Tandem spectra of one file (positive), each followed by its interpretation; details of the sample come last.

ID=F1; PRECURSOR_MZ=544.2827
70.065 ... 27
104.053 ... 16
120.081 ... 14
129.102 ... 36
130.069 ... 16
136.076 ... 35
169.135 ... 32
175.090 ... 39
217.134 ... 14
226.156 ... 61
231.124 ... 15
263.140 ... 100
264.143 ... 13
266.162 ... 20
Small ions: 70.065 C4H8N+. No confident formula. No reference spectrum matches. Observed at 4.0 min.

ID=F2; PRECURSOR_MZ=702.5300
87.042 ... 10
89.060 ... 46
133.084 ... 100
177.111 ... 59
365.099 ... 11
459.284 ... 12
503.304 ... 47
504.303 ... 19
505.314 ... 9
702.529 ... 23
Ion formula probably C35H76NO12+. Observed at 8.1 min.
Assigned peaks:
  87.042 = C4H7O2+
  89.060 = C4H9O2+
  133.084 = C6H13O3+
  177.111 = C8H17O4+
  503.304 = C22H47O12+
  504.303 = C21H46NO12+
  702.529 = precursor
Chance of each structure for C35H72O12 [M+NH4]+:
  CCCCCCCCCCCCCOCCOCCOCCOCCOCCOCCOCCOCCOCCOCCOCCO, p=0.41
  other, p=0.59

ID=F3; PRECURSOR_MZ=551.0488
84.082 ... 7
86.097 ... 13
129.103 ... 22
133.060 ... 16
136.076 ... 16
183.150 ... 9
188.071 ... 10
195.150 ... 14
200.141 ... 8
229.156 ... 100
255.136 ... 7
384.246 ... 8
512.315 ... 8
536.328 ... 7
Small ions: 86.097 C5H12N+, 84.082 C5H10N+. No confident formula. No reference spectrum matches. Observed at 3.7 min.

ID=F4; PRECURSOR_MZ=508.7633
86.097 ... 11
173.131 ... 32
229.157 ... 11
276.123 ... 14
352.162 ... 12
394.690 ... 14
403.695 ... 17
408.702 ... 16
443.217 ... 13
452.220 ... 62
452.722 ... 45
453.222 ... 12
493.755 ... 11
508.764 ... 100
Small ions: 86.097 C5H12N+. No confident formula. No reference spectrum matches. Observed at 4.2 min.

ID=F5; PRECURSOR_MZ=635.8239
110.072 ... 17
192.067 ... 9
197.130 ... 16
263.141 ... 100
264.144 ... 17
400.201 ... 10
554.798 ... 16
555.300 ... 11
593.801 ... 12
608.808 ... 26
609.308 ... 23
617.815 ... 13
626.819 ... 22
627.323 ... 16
Losses from the precursor: H2O to 617.815, HCN to 608.808. No confident formula. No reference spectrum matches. Observed at 3.8 min.

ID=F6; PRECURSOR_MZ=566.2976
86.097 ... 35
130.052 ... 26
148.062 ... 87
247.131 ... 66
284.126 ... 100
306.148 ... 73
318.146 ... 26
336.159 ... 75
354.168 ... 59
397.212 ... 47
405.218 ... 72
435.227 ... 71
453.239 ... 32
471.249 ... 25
Small ions: 86.097 C5H12N+. No confident formula. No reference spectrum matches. Observed at 4.0 min.

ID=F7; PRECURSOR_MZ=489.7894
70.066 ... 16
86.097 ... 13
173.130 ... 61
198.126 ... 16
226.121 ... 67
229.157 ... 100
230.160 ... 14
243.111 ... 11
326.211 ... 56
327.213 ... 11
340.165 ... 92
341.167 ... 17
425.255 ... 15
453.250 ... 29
Small ions: 86.097 C5H12N+, 70.066 C4H8N+. No confident formula. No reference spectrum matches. Observed at 4.2 min.

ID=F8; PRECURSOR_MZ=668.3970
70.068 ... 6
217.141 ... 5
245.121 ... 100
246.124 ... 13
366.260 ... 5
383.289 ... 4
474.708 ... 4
Ranked ion formulas (unconfirmed): C35H58NO11+, score 0.16. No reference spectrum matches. Observed at 4.8 min.

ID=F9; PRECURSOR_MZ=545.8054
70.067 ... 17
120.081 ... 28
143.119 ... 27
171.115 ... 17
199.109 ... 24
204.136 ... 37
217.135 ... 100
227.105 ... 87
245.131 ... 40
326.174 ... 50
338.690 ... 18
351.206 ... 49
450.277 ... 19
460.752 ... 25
Small ions: 143.119 C7H15N2O+. No confident formula. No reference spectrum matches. Observed at 4.2 min.

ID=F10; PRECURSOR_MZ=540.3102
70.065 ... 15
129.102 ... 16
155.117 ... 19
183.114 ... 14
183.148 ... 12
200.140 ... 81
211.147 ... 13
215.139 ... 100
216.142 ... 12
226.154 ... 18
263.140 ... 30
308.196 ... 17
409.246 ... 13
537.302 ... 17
Small ions: 70.065 C4H8N+. No confident formula. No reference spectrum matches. Observed at 4.0 min.

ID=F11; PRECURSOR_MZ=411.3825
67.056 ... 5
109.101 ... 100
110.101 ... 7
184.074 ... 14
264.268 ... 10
Ion C26H51O3+, likely [M+H]+ of C26H50O3; structure open. A better scan would help confirm this. Observed at 9.8 min.
Assigned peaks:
  109.101 = C8H13+

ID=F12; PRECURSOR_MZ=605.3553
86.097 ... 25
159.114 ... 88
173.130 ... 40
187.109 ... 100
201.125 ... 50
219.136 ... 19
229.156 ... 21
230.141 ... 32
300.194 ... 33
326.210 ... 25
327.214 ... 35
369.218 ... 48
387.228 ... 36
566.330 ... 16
Small ions: 86.097 C5H12N+. No confident formula. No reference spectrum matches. Observed at 3.8 min.

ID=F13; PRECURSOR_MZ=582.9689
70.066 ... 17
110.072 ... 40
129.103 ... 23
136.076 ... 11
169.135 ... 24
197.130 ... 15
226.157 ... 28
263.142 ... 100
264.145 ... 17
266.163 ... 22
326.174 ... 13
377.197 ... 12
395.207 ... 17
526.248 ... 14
Small ions: 129.103 C6H13N2O+, 70.066 C4H8N+. No confident formula. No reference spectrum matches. Observed at 4.1 min.

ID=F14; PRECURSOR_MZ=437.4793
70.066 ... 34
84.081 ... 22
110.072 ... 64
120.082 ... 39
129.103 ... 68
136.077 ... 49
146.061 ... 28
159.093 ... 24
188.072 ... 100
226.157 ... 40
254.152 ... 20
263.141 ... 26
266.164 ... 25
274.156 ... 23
Small ions: 129.103 C6H13N2O+, 84.081 C5H10N+, 70.066 C4H8N+. No confident formula. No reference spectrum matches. Observed at 4.1 min.

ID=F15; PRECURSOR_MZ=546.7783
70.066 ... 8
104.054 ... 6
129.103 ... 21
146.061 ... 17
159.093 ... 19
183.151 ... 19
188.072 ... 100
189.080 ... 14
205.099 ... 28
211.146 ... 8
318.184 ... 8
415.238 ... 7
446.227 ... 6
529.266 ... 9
Small ions: 129.103 C6H13N2O+, 70.066 C4H8N+. No confident formula. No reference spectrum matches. Observed at 4.1 min.

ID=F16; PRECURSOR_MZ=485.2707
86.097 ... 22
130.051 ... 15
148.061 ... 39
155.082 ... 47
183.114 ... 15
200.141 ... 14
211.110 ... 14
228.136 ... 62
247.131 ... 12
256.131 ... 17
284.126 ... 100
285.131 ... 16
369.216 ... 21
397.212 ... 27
Small ions: 86.097 C5H12N+. No confident formula. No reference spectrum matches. Observed at 3.9 min.

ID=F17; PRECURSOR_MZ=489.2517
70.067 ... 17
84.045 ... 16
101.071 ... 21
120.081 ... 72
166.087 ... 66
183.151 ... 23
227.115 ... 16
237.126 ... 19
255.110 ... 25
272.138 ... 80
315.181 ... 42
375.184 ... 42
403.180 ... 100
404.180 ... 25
Small ions: 101.071 C4H9N2O+, 84.045 C4H6NO+. No confident formula. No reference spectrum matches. Observed at 3.9 min.

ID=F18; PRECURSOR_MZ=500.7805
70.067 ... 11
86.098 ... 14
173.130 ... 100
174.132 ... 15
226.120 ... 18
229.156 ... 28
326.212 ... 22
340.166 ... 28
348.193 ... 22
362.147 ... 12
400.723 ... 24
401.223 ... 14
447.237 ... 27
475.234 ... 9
Small ions: 86.098 C5H12N+, 70.067 C4H8N+. No confident formula. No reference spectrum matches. Observed at 4.2 min.

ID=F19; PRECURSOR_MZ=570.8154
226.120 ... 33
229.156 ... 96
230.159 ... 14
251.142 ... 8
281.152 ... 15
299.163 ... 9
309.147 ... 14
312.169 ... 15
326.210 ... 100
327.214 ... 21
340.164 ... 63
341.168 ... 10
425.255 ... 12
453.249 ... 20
No confident formula. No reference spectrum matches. Observed at 4.2 min.

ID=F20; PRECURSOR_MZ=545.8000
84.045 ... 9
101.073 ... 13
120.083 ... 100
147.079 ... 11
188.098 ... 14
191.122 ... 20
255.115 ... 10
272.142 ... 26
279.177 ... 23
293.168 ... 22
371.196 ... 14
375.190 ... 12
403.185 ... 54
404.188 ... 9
Small ions: 84.045 C4H6NO+. No confident formula. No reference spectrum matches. Observed at 4.4 min.

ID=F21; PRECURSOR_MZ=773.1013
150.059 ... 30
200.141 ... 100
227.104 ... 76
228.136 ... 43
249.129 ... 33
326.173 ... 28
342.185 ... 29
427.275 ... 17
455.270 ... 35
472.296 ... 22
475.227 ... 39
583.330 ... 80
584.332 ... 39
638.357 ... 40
No confident formula. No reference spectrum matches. Observed at 5.1 min.

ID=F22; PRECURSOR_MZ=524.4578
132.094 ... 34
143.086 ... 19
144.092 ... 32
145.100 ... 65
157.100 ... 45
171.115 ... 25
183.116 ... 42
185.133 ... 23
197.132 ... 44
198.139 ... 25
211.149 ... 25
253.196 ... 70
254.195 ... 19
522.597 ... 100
No confident formula. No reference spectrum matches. Observed at 10.5 min.

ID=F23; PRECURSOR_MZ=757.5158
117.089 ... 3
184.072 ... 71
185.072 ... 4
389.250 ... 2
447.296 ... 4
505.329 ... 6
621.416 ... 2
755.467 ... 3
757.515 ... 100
Ranked ion formulas (unconfirmed): C45H74O7P+, score 0.13. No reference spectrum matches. Observed at 9.9 min.

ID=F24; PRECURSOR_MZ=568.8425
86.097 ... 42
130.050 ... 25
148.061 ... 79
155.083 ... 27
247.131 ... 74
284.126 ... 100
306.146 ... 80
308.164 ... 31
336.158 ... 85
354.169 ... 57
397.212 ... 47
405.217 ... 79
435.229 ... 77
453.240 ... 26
Small ions: 86.097 C5H12N+. No confident formula. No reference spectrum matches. Observed at 3.9 min.

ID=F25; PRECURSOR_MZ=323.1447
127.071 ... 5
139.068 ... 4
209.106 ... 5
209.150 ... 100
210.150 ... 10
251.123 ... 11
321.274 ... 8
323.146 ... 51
Ion formula probably C15H24NaO6+. A better scan would help confirm this. Observed at 6.0 min.
Assigned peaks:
  127.071 = C5H12NaO2+
  323.146 = precursor

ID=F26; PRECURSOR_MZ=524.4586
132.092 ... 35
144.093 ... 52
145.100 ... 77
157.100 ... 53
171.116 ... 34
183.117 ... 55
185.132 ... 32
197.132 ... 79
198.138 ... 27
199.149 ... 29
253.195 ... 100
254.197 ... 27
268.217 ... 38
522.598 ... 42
No confident formula. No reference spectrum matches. Observed at 10.6 min.

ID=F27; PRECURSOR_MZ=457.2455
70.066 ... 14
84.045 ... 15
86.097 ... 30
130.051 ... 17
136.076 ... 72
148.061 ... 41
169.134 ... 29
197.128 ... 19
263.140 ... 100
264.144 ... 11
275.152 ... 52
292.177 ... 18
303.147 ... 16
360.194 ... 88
Small ions: 86.097 C5H12N+, 84.045 C4H6NO+, 70.066 C4H8N+. No confident formula. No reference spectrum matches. Observed at 3.7 min.

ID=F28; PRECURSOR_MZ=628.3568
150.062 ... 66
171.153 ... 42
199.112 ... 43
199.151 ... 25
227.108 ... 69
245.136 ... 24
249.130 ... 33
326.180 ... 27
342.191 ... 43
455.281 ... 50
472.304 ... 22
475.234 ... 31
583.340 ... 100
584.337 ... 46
No confident formula. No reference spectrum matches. Observed at 4.7 min.

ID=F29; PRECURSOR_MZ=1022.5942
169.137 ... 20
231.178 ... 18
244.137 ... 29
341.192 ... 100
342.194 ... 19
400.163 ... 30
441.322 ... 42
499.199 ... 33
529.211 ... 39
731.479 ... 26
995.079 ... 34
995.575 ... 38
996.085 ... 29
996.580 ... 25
Losses from the precursor: HCN to 995.575. No confident formula. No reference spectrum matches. Observed at 4.9 min.

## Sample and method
Source given for the study: food metagenome
Instrument: maXis
Preparation in this study: Standard ethanol extraction of food; C18 reversed-phase UHPLC, Bruker maXis Impact, positive polarity LC-MS/MS.
Run details: material: Sour_cream; method: C18 RP-UHPLC, maXis Impact, positive LC-MS/MS; extract: ethanol
Study: GFOP - Food - Plate13 complex
MassIVE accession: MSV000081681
